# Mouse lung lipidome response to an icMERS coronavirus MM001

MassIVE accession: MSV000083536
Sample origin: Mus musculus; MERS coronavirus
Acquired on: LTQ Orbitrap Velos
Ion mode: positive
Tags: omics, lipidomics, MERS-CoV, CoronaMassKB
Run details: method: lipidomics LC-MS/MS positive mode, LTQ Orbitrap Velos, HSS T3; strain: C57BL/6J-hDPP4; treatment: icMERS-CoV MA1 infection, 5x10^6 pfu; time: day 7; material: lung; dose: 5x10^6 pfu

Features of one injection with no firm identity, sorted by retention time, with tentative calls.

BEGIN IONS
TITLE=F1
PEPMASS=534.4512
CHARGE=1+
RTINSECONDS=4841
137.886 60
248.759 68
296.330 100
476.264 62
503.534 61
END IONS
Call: Tentative composition C33H60NO4+.

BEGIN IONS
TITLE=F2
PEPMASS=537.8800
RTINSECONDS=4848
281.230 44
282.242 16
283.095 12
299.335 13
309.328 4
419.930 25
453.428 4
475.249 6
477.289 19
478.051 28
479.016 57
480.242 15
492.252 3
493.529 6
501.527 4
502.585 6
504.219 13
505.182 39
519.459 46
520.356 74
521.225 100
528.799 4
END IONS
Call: Reads as inorganic or metal-containing ion. A better scan would help confirm this. (p = 0.78)

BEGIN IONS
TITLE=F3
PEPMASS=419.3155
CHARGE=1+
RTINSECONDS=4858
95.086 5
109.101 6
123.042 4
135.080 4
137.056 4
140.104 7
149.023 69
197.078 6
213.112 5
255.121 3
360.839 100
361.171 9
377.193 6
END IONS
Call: Tentative composition C26H43O4+. This spectrum alone may not be enough to confirm it.

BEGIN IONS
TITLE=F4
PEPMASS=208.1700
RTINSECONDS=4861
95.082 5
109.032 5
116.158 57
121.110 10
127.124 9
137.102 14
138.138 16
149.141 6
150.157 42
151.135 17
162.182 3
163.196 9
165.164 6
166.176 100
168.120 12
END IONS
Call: By mass alone: 165.164 C12H21+.

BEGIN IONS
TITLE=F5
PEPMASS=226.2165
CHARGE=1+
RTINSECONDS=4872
94.065 1 C6H8N+ (loss of C8H20O)
98.097 4 C6H12N+ (loss of C8H16O)
100.076 1 C5H10NO+ (loss of C9H18)
100.112 4 C6H14N+ (loss of C8H14O)
124.112 1 C8H14N+ (loss of C6H14O)
127.112 1 C8H15O+ (loss of C6H13N)
138.128 1 C9H16N+ (loss of C5H12O)
141.127 1 C9H17O+ (loss of C5H11N)
142.123 1 C8H16NO+ (loss of C6H12)
164.143 1 C11H18N+ (loss of C3H10O)
166.122 1
166.159 13 C11H20N+ (loss of C3H8O)
167.154 2
168.138 1 C10H18NO+ (loss of C4H10)
169.122 1
169.159 1 C11H21O+ (loss of C3H7N)
208.169 2
226.216 100 C14H28NO+ (precursor)
END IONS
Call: Likely formula C14H27NO ([M+H]+, ion C14H28NO+). (p = 0.86)

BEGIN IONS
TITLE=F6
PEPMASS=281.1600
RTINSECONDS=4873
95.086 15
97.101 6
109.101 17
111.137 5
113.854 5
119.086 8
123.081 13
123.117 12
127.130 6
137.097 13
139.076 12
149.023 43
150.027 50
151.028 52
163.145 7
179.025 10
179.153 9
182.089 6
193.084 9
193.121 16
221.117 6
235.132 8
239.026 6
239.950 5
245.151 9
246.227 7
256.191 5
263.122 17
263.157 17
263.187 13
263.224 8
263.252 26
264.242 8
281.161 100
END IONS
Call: By mass alone: 97.101 C7H13+.

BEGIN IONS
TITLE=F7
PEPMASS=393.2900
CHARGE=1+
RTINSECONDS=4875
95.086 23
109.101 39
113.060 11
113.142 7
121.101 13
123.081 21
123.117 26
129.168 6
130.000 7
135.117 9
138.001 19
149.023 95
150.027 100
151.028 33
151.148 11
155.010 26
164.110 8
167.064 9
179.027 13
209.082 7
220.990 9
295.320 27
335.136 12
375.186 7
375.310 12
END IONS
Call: By mass alone: 151.148 C11H19+, 135.117 C10H15+, 123.117 C9H15+, 121.101 C9H13+, 109.101 C8H13+, 95.086 C7H11+.

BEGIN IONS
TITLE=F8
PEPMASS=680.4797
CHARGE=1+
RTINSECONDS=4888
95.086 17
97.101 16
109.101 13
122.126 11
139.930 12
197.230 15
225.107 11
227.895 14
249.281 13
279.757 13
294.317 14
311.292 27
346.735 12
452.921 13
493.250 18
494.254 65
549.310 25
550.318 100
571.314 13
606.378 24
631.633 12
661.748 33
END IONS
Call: By mass alone: 97.101 C7H13+, 95.086 C7H11+.

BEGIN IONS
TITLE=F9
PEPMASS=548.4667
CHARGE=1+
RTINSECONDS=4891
95.085 20 C7H11+
97.066 16 C6H9O+
110.060 18 C6H8NO+
123.116 21 C9H15+
164.206 12
208.263 15
264.269 100 C18H34N+
308.295 21 C20H38NO+
352.784 16
409.202 16
530.534 66
END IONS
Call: Tentative composition C34H62NO4+. (p = 0.57).
Chance of each structure for C34H61NO4 [M+H]+: 0.11 CCCCCCCCCCCCCCC(O)C(O)C(CO)NC(=O)CCCCCCCCCc1ccccc1 (in silico); 0.89 not listed

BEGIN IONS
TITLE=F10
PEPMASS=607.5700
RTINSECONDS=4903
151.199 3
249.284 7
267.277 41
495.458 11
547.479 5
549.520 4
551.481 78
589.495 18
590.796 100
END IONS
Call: The ion is C39H75O4+. A better scan would help confirm this.

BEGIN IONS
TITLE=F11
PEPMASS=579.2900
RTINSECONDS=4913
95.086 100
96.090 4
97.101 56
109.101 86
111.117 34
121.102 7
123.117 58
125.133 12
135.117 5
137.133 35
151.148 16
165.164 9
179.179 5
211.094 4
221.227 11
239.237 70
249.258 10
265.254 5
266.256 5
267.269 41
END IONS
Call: By mass alone: 165.164 C12H21+, 151.148 C11H19+, 137.133 C10H17+, 135.117 C10H15+, 125.133 C9H17+, 123.117 C9H15+, 121.102 C9H13+, 111.117 C8H15+, 109.101 C8H13+, 97.101 C7H13+, 95.086 C7H11+. Ranked ion formulas (unconfirmed): C29H43N2O10+ (score 0.08, explains 95%).

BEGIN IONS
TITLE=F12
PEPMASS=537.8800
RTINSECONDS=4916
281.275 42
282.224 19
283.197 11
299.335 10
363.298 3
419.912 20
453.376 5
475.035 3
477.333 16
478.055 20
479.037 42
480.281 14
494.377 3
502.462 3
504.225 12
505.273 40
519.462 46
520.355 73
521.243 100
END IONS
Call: Reads as inorganic or metal-containing ion. A better scan would help confirm this. (p = 0.78)

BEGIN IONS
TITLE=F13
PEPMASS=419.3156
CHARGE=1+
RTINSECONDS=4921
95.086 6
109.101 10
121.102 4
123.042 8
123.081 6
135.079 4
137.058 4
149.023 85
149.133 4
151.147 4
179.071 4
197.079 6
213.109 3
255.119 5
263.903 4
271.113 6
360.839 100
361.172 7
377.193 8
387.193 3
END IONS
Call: Likely formula C26H42O4 ([M+H]+, ion C26H43O4+).

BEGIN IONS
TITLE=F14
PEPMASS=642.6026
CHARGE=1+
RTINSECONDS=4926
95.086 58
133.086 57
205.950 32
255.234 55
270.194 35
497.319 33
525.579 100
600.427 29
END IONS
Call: Tentative composition C39H80NO5+.

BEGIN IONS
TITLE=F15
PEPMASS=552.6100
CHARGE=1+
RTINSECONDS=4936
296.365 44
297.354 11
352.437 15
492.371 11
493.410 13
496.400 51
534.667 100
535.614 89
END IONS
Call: Reads as inorganic or metal-containing ion. (p = 0.80)

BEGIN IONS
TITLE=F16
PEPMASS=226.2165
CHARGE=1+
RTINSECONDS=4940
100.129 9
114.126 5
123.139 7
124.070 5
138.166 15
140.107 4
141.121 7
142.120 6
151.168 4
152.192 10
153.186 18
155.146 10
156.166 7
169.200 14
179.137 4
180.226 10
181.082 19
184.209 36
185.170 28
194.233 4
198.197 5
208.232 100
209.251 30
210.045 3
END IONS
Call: The ion is C14H28NO+. A better scan would help confirm this. Some main peaks are unassigned, so the spectrum may be mixed.
